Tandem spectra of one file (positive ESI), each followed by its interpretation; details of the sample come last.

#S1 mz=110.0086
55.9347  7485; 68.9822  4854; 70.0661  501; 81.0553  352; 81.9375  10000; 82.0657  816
Reads as inorganic or metal-containing ion.

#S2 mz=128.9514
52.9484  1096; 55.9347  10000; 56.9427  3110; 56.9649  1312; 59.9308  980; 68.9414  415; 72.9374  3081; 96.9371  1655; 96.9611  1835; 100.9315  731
Reads as inorganic or metal-containing ion.

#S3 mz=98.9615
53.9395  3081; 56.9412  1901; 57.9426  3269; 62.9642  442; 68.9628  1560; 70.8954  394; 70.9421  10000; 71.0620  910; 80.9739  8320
Reads as inorganic or metal-containing ion.

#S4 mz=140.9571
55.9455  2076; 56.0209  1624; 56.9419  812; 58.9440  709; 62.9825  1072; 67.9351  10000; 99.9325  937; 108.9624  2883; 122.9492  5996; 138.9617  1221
Reads as inorganic or metal-containing ion.

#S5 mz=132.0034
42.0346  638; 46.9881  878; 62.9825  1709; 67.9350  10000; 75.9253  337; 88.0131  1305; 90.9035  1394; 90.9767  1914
Reads as inorganic or metal-containing ion.

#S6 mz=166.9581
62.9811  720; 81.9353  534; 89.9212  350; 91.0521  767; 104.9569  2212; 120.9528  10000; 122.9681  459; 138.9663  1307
Reads as inorganic or metal-containing ion.

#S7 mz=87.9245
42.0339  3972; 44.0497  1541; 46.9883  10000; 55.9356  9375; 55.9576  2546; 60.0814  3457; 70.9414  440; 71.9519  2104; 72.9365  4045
Reads as inorganic or metal-containing ion.

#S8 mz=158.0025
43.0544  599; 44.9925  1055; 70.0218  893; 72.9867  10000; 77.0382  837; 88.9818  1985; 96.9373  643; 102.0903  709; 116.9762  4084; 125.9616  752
Reads as inorganic or metal-containing ion.

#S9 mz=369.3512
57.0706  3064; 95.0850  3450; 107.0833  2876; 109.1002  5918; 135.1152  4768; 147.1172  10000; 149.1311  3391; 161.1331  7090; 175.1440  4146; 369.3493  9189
Composition C27H45+; not identified further.

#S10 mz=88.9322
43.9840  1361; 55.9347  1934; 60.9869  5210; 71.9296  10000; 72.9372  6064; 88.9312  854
Reads as inorganic or metal-containing ion.

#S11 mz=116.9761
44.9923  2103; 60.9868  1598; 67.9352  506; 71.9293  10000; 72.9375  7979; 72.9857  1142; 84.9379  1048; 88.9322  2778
Reads as inorganic or metal-containing ion.

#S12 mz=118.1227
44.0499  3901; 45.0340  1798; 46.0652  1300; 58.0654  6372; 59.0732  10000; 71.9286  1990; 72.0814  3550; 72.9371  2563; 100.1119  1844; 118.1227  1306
Likely N,N-Diethylethanolamine, CCN(CC)CCO (C6H15NO, [M+H]+). Likely class: Organonitrogen compounds.
Peak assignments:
- 44.0499 C2H6N+ (loss of C4H10O)
- 45.0340 C2H5O+ (loss of C4H11N)
- 46.0652 C2H8N+ (loss of C4H8O)
- 58.0654 C3H8N+ (loss of C3H8O)
- 72.0814 C4H10N+ (loss of C2H6O)
- 100.1119 C6H14N+ (loss of H2O)
- 118.1227 C6H16NO+ precursor
Structure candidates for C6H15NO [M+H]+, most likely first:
- 0.83 N,N-Diethylethanolamine, CCN(CC)CCO
- 0.17 something else

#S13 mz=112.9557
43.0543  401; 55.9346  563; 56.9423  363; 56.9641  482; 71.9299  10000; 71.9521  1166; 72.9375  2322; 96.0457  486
Reads as inorganic or metal-containing ion.

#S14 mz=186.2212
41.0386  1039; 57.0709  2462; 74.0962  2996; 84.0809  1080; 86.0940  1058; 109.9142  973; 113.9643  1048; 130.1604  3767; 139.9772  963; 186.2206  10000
Composition C12H28N+; not identified further.

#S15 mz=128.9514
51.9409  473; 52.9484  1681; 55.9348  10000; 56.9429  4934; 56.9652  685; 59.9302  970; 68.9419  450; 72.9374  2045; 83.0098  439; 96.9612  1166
Reads as inorganic or metal-containing ion.

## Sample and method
Sample origin: Homo sapiens
Acquired on: 6545 Q-TOF LC/MS
Project: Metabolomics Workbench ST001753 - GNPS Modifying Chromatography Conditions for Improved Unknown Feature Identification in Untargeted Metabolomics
Keywords: GNPS
MassIVE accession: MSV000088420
